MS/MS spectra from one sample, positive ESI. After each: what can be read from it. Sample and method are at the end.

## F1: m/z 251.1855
x=57.0340 y=0.054 C3H5O+, x=59.0496 y=1.000 C3H7O+, x=75.0884 y=0.042, x=80.9480 y=0.091, x=117.0912 y=0.148 C6H13O2+, x=125.8688 y=0.041, x=131.1393 y=0.042, x=191.1046 y=0.158, x=201.8134 y=0.048, x=241.2607 y=0.042
Annotation: Ion C12H27O5+, likely [M+H]+ of C12H26O5; structure open. Class: Organooxygen compounds. A better scan would help confirm this. RT 2.8 min.
Possible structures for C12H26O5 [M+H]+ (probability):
Tetrapropylene glycol, CC(O)COC(C)COC(C)COC(C)CO, p=0.47
CC(O)COC(C)COCC(C)OCC(C)O, p=0.05
1-[2-[2-(2-hydroxypropoxy)propoxy]propoxy]propan-2-ol, CC(O)COCC(C)OCC(C)OCC(C)O, p=0.04
CC(O)COCC(C)OC(C)COCC(C)O, p=0.04
3-[3-[3-(3-hydroxypropoxy)propoxy]propoxy]propan-1-ol, OCCCOCCCOCCCOCCCO, p=0.04
other, p=0.36

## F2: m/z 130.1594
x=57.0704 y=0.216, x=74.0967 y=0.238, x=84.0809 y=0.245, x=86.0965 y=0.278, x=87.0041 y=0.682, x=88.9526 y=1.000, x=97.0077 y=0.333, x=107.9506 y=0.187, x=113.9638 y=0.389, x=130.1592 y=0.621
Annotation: Tentative composition C8H20N+. A better scan would help confirm this. Some main peaks are unassigned, so the spectrum may be mixed. RT 2.8 min.

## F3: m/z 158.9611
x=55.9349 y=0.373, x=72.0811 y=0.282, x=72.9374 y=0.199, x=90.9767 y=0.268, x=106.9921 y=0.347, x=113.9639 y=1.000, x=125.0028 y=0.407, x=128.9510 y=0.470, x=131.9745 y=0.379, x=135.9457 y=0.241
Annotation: Reads as inorganic or metal-containing ion. RT 2.8 min.

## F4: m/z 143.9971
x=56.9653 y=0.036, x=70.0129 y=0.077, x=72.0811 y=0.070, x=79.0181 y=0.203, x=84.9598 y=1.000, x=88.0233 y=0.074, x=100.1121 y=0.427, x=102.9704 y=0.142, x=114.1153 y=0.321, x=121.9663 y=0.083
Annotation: By mass alone: 79.0181 C5H3O+. RT 2.8 min.

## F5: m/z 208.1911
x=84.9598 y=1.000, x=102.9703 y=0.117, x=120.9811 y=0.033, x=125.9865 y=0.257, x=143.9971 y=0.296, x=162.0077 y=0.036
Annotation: Tentative composition C10H26NO3+. This spectrum alone may not be enough to confirm it. Some main peaks are unassigned, so the spectrum may be mixed. RT 2.9 min.

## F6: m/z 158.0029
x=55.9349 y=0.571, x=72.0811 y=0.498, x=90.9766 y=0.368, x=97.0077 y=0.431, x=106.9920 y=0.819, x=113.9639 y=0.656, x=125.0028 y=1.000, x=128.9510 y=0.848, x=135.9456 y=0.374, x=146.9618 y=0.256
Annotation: No annotation. RT 2.9 min.

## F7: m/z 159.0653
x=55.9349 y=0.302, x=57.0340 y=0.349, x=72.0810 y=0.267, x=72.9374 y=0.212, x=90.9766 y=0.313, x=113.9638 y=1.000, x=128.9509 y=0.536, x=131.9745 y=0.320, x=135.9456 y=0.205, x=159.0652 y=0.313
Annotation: Composition C7H11O4+; not identified further. A better scan would help confirm this. Some main peaks are unassigned, so the spectrum may be mixed. RT 2.9 min.

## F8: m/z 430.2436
x=89.0598 y=0.475 C4H9O2+, x=90.9767 y=0.304, x=115.0391 y=0.108 C5H7O3+, x=123.1170 y=0.190 C9H15+, x=133.0864 y=0.142 C6H13O3+, x=158.9642 y=0.173, x=159.0653 y=0.263 C7H11O4+, x=216.1232 y=1.000 C10H18NO4+, x=226.9517 y=0.131, x=430.2435 y=0.147 C21H36NO8+ precursor
Annotation: [M+H]+ of C21H35NO8; best candidate, uncertain: COC(=O)CCC(=O)OCCN1C(C)(C)CC(OC(=O)CCC(=O)OC)CC1(C)C. RT 2.9 min.
Possible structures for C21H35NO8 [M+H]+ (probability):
COC(=O)CCC(=O)OCCN1C(C)(C)CC(OC(=O)CCC(=O)OC)CC1(C)C, p=0.66
other, p=0.34

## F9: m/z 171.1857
x=72.0811 y=0.071 C4H10N+ loss of C6H13N, x=88.9527 y=0.213, x=100.1122 y=1.000 C6H14N+ loss of C4H9N, x=101.1156 y=0.073, x=113.1075 y=0.059 C6H13N2+ loss of C4H10, x=128.1436 y=0.069 C8H18N+ loss of C2H5N, x=130.9667 y=0.073, x=142.1467 y=0.286, x=148.9772 y=0.114, x=171.1856 y=0.116 C10H23N2+ precursor
Annotation: Ion C10H23N2+, likely [M+H]+ of C10H22N2; structure open. RT 2.9 min.
Possible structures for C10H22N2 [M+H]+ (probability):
N,N,N',N'-tetraethylethene-1,2-diamine, CCN(C=CN(CC)CC)CC, p=0.17
other, p=0.83

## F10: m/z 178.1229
x=58.0656 y=0.229 C3H8N+, x=89.0598 y=0.068, x=91.0543 y=0.136 C7H7+ loss of C4H9NO, x=91.8909 y=0.059, x=119.0494 y=0.493 C8H7O+ loss of C3H9N, x=120.0528 y=0.054, x=121.0650 y=0.106 C8H9O+ loss of C3H7N, x=155.9749 y=0.087, x=163.1337 y=0.072, x=178.1228 y=1.000 C11H16NO+ precursor
Annotation: Ion C11H16NO+, likely [M+H]+ of C11H15NO; structure open. A better scan would help confirm this. RT 2.9 min.

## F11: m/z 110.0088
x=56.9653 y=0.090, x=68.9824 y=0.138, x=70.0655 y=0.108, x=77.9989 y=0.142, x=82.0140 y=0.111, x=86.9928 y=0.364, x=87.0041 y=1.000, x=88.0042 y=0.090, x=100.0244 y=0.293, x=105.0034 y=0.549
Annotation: Likely magnesium adduct ion: MgC3H4NO2+. RT 3.0 min.

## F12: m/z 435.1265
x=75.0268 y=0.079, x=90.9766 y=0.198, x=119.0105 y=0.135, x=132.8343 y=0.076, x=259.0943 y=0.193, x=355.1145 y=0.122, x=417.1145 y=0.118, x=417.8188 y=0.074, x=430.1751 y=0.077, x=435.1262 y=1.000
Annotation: Tentative composition C19H24NaO10+. RT 3.1 min.

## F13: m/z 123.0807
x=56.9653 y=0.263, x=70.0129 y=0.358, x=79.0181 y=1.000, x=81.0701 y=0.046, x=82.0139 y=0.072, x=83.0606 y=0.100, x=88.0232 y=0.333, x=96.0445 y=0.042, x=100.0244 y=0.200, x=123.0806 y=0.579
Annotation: Ion C8H11O+, likely [M+H]+ of C8H10O; structure open. RT 3.1 min.

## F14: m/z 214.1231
x=72.0812 y=0.076 C4H10N+, x=88.0758 y=0.101 C4H10NO+, x=95.0856 y=0.127 C7H11+, x=97.0650 y=0.059 C6H9O+, x=100.1122 y=0.137, x=126.1280 y=0.132, x=161.1324 y=0.070, x=186.0918 y=0.251 C12H12NO+ loss of C2H4, x=192.9778 y=0.071, x=214.1230 y=1.000 C14H16NO+ precursor
Annotation: Ion C14H16NO+, likely [M+H]+ of C14H15NO; structure open. A better scan would help confirm this. RT 3.1 min.

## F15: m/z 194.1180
x=58.0656 y=0.162 C3H8N+, x=59.0496 y=0.114 C3H7O+, x=89.0597 y=0.084, x=112.0064 y=0.040, x=130.0171 y=0.085, x=135.0443 y=0.509 C8H7O2+ loss of C3H9N, x=135.1170 y=0.111 C10H15+ loss of CHNO2, x=136.0476 y=0.047, x=172.9777 y=0.066, x=194.1180 y=1.000 C11H16NO2+ precursor
Annotation: Ion C11H16NO2+, likely [M+H]+ of C11H15NO2; structure open. RT 3.1 min.

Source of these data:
Organism or sample type: Homo sapiens
Mass spectrometer: Q Exactive
Sample: material: serum
Study: U19 T1000 Serum Untargeted Metabolomics
